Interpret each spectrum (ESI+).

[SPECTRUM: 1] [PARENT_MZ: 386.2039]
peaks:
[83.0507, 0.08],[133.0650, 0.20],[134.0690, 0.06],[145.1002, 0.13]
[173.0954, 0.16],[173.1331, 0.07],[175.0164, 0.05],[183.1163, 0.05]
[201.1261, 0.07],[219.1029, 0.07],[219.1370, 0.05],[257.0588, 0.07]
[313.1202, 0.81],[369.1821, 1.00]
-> Ion formula C23H29O5+; adduct and structure open. The selected precursor is its M+1 isotope peak. Retention time: 0.9 min.

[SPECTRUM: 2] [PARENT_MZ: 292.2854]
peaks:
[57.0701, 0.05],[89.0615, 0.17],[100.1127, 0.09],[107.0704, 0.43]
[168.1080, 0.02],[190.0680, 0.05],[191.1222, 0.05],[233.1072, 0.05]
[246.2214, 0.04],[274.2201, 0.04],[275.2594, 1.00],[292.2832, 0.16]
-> Tentatively 2-(2-dodecoxyethoxy)ethanol, CCCCCCCCCCCCOCCOCCO or a related isomer (C16H34O3, [M+NH4]+). Class: Organooxygen compounds. Confidence 0.68. Retention time: 1.9 min.
Fragment ions: 57.0701 C4H9+ | 107.0704 C4H11O3+ | 275.2594 C16H35O3+ | 292.2832 C16H38NO3+ precursor
Candidates for C16H34O3 [M+NH4]+, with the chance of each: 2-(2-dodecoxyethoxy)ethanol, CCCCCCCCCCCCOCCOCCO 68% | other 32%

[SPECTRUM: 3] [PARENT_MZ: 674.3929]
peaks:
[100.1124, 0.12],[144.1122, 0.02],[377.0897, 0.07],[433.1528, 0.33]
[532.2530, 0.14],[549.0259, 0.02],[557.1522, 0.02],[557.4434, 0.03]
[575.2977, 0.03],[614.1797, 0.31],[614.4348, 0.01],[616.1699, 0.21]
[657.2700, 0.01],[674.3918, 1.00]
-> Fragments with one fitting formula: 144.1122 C6H14N3O+, 100.1124 C6H14N+. Retention time: 2.9 min.

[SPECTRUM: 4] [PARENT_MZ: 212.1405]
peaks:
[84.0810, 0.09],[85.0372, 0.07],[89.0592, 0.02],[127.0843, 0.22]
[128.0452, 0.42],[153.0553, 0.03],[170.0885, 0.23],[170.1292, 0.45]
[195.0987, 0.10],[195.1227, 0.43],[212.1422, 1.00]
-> Precursor loses C2H2O to 170.1292. Fragments with one fitting formula: 89.0592 C4H9O2+, 84.0810 C5H10N+. Possible markers: 84.0810 (lysine or pipecolate immonium). Retention time: 3.5 min.

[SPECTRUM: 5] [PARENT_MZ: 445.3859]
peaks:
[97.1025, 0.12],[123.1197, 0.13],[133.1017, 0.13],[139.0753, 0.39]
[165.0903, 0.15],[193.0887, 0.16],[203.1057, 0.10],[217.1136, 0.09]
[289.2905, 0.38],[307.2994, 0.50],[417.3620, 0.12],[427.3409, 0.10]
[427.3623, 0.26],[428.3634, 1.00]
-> Fragments with one fitting formula: 133.1017 C10H13+. Retention time: 4.9 min.

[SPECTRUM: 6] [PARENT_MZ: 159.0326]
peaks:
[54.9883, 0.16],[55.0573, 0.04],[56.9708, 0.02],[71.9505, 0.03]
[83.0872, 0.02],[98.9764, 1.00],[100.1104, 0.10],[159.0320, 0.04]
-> Likely inorganic or metal-containing ion. Confidence 0.80. Retention time: 5.1 min.

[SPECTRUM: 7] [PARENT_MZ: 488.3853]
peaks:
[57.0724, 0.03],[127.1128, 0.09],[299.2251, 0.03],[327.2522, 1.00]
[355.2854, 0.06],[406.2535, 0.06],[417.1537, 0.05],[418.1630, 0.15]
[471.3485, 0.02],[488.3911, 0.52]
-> Fragments with one fitting formula: 127.1128 C8H15O+. Formula candidates: C27H55NO4P+, score 0.20. Retention time: 5.1 min.

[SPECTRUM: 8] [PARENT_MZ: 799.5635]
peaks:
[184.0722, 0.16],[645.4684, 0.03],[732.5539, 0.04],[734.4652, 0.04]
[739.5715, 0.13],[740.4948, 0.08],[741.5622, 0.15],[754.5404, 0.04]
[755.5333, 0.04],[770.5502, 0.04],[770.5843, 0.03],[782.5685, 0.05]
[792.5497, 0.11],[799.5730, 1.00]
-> Tentatively the lipid PC 36:4;O (C44H80NO9P, [M+H]+). The selected precursor is its M+1 isotope peak. Confidence 0.57. Retention time: 6.0 min.

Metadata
Organism or sample type: Homo sapiens
Sample metadata: treatment: rest; material: plasma; clinical group: scleroderma, high risk, borderline pulmonary pressures; method: reversed-phase LC-MS, positive mode, QTOF
Study: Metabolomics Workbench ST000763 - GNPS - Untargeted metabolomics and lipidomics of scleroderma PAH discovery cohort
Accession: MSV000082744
